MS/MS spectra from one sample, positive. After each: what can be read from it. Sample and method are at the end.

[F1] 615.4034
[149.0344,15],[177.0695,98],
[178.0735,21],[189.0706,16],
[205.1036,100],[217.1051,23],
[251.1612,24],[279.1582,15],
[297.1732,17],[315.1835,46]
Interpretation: No confident formula. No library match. Eluted at 6.5 min.

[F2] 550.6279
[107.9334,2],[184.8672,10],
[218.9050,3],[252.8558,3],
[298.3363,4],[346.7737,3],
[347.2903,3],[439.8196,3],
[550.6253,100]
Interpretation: Likely inorganic or metal-containing ion. Estimated probability 0.65. Eluted at 8.7 min.

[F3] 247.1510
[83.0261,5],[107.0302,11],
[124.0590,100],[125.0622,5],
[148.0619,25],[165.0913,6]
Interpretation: No confident formula. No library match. Eluted at 12.2 min.

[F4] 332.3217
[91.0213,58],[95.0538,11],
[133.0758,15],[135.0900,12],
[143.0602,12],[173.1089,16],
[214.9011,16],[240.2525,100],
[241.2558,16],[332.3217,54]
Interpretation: No confident formula. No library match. Eluted at 6.1 min.

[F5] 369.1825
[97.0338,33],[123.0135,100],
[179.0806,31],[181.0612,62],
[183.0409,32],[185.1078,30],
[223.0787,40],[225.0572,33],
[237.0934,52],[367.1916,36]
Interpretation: No confident formula. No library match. Eluted at 10.2 min.

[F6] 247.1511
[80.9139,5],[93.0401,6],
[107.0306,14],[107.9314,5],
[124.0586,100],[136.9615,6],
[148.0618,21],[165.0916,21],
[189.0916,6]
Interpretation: No confident formula. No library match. Eluted at 9.0 min.

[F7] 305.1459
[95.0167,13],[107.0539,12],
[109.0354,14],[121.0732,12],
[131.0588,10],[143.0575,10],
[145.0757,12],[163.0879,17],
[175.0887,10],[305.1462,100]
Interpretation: No confident formula. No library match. Eluted at 0.3 min.

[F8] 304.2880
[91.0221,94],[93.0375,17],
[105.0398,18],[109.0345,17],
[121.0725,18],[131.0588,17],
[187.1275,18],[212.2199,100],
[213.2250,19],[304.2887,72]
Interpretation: No confident formula. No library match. Eluted at 5.3 min.

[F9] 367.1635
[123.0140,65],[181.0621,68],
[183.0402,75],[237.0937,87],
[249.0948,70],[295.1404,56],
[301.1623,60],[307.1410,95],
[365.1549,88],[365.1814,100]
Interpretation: Losses from the precursor: C2H4O2 to 307.1410. No confident formula. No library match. Eluted at 11.6 min.

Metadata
Mass spectrometer: maXis
Extract: dichloromethane-methanol (1:1)
Method: C18 reverse phase, ESI positive, maXis
Run type: standard
Title: Sarcophyton coral samples from Palau
